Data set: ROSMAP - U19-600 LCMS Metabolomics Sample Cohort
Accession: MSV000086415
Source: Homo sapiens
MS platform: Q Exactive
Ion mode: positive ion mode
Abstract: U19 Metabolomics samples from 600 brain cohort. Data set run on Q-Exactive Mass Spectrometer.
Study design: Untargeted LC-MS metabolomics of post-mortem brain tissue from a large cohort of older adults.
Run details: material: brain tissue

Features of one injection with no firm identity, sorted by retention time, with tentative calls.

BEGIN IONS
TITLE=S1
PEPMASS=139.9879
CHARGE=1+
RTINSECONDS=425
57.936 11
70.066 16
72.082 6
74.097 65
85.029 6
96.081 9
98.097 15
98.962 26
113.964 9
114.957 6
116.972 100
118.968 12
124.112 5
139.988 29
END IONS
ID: Likely inorganic or metal-containing ion.

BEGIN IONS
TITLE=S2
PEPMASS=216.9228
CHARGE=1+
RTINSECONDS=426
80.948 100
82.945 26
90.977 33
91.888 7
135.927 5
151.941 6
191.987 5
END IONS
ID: Reads as salt cluster ion (C2O2ClF3Na3+).

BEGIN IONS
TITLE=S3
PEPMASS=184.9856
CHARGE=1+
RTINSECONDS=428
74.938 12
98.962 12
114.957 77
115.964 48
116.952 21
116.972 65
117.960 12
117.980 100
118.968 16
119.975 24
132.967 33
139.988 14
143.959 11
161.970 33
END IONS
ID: Likely inorganic or metal-containing ion. This scan alone may not settle the call.

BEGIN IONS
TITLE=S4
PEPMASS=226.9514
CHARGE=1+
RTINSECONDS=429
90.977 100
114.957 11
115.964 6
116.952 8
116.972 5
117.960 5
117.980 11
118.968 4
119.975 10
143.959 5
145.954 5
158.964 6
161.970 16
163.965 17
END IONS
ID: Likely inorganic or metal-containing ion.

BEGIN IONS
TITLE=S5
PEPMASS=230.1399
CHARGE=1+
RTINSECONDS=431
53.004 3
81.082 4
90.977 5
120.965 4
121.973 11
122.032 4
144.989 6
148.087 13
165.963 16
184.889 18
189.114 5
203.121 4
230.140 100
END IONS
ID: The ion is C12H16N5+. This scan alone may not settle the call.

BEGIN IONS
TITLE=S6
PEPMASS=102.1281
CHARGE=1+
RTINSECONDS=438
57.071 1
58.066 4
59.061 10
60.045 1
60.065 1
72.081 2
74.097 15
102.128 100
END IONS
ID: [M+H]+ of C6H15N; best candidate, uncertain: Triethylamine, CCN(CC)CC. Class: Organonitrogen compounds.
Fragment ions: 102.128: C6H16N+ (precursor); 74.097: C4H12N+; 72.081: C4H10N+; 58.066: C3H8N+; 57.071: C4H9+
Candidates for C6H15N [M+H]+, with the chance of each: Triethylamine, CCN(CC)CC, p=0.58; N,N-dimethylbutylamine, CCCCN(C)C, p=0.04; hexylamine, CCCCCCN, p=0.03; none of these, p=0.35

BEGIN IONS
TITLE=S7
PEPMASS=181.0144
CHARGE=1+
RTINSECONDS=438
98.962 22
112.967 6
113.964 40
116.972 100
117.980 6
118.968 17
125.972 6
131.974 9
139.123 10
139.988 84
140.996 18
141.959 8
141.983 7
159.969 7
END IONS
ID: Likely inorganic or metal-containing ion.

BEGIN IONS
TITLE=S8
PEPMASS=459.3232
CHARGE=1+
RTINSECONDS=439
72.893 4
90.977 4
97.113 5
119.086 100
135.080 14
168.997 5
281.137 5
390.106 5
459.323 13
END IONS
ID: Ion formula probably C30H44NaO2+. This ion alone may not settle the call.
Fragment ions: 459.323: C30H44NaO2+ (precursor); 135.080: C9H11O+; 119.086: C9H11+
